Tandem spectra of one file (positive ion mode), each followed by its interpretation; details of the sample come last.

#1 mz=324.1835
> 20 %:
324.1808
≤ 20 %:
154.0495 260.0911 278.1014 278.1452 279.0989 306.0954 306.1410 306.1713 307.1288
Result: No confident match or formula. Elutes at 1.7 min.

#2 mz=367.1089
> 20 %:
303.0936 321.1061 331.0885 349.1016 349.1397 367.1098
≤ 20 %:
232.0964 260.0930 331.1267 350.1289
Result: Neutral losses: 2 H2O to 331.0885, CH2O2 + H2O to 303.0936. Elutes at 1.8 min.

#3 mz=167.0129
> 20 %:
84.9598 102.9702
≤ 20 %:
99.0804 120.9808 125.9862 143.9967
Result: Likely inorganic or metal-containing ion. Elutes at 1.5 min.

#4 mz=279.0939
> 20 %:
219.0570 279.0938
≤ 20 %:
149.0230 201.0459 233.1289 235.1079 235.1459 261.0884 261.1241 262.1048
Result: Ion formula probably C18H16OP+. Elutes at 1.9 min.

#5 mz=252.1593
> 20 %:
252.1592 [precursor]
≤ 20 %:
206.0804 206.1180 [C12H16NO2+ (C2H6O lost)] 206.1546 [C13H20NO+ (CH2O2 lost)] 207.1133 208.0974 [C11H14NO3+ (C3H8 lost)] 208.1695 [C13H22NO+ (CO2 lost)] 234.0758 234.1110 234.1492 [C14H20NO2+ (H2O lost)]
Result: Ion formula probably C14H22NO3+. A better scan would help confirm this. Elutes at 1.4 min.

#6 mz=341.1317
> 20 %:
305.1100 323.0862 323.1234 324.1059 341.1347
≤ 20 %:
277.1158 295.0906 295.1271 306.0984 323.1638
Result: Neutral losses: NH3 to 324.1059, 2 H2O to 305.1100, CH2O2 to 295.1271, CH2O2 + H2O to 277.1158. Elutes at 1.8 min.

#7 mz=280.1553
> 20 %:
280.1549 [precursor]
≤ 20 %:
134.0963 [C9H12N+ (C6H10O4 lost)] 182.1177 [C10H16NO2+ (C5H6O2 lost)] 219.0568 220.0602 220.1333 [C13H18NO2+ (C2H4O2 lost)] 234.1488 [C14H20NO2+ (CH2O2 lost)] 262.0706 262.1053 262.1446 [C15H20NO3+ (H2O lost)]
Result: Ion formula probably C15H22NO4+. Another ion of the same compound would help confirm this. Elutes at 1.9 min.

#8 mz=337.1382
> 20 %:
319.1286 [C16H19N2O5+ (H2O lost)] 337.1403 [precursor]
≤ 20 %:
273.0819 273.1207 [C12H19NO6+•] 291.0965 [C14H15N2O5+ (C2H6O lost)] 291.1339 [C15H19N2O4+ (CH2O2 lost)] 301.1173 [C16H17N2O4+ (2 H2O lost)] 319.0912 319.1660 320.1200
Result: Ion formula probably C16H21N2O6+. Elutes at 1.8 min.

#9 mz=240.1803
> 20 %:
89.0597 [C4H9O2+ (C6H17NO3 lost)] 133.0859 195.1227 [C8H19O5+ (C2H7N lost)]
≤ 20 %:
107.0703 [C4H11O3+ from *OCCOCCO] 151.0967 [C6H15O4+ from *OCCOCCOCCO] 177.1119 [C8H17O4+ (C2H9NO lost)] 222.1491
Result: [M+NH4]+ of C10H22O5, probably 3,6,9,12-Tetraoxatetradecan-1-ol, CCOCCOCCOCCOCCO. Class: Organooxygen compounds. Elutes at 1.7 min.
Chance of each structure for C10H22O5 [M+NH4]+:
  0.73 3,6,9,12-Tetraoxatetradecan-1-ol, CCOCCOCCOCCOCCO
  0.27 none of these

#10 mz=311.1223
> 20 %:
136.0756 [C8H10NO+ (C6H9NO5 lost)] 153.1023 [C8H13N2O+ (C6H6O5 lost)] 293.1128 [C14H17N2O5+ (H2O lost)] 311.1245 [precursor]
≤ 20 %:
247.1066 250.1071 [C13H16NO4+ (CH3NO2 lost)] 265.1180 [C13H17N2O4+ (CH2O2 lost)] 275.1017 [C14H15N2O4+ (2 H2O lost)] 293.1492 294.0982 [C14H16NO6+ (NH3 lost)]
Result: Ion C14H19N2O6+, likely [M+H]+ of C14H18N2O6; structure open. Elutes at 1.8 min.

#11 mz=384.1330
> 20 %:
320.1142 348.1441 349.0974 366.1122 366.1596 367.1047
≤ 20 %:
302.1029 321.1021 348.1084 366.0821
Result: No annotation. Elutes at 1.9 min.

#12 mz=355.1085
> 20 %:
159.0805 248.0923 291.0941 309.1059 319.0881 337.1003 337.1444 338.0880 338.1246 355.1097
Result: Ion formula probably C19H16FN2O4+. Elutes at 1.7 min.

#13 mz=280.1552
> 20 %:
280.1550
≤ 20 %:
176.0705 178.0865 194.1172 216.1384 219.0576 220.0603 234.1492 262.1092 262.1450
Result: Ion formula probably C15H22NO4+. Elutes at 1.4 min.

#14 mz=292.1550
> 20 %:
292.1552 [precursor]
≤ 20 %:
98.0598 [C5H8NO+ (C11H14O3 lost)] 136.0751 [C8H10NO+ (C8H12O3 lost)] 174.0926 192.1019 [C11H14NO2+ (C5H8O2 lost)] 192.1387 [C12H18NO+ (C4H4O3 lost)] 228.1019 [C14H14NO2+ (C2H8O2 lost)] 232.0956 274.1091 274.1455
Result: The ion is C16H22NO4+. A better scan would help confirm this. Elutes at 1.5 min.

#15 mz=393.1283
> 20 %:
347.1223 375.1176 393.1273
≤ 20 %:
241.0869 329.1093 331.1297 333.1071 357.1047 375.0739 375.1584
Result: Neutral losses: H2O to 375.1176, CH2O2 to 347.1223, C2H4O2 to 333.1071. Elutes at 1.9 min.

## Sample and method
Source given for the study: environmental samples
Acquired on: Q Exactive
Study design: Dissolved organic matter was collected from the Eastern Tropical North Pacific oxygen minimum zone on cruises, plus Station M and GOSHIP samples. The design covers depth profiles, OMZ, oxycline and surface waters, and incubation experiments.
Extract: solid phase extraction (PPL), methanol
Method: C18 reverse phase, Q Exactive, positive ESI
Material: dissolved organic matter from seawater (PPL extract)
Title: Lab ETNP 2017 and 2018
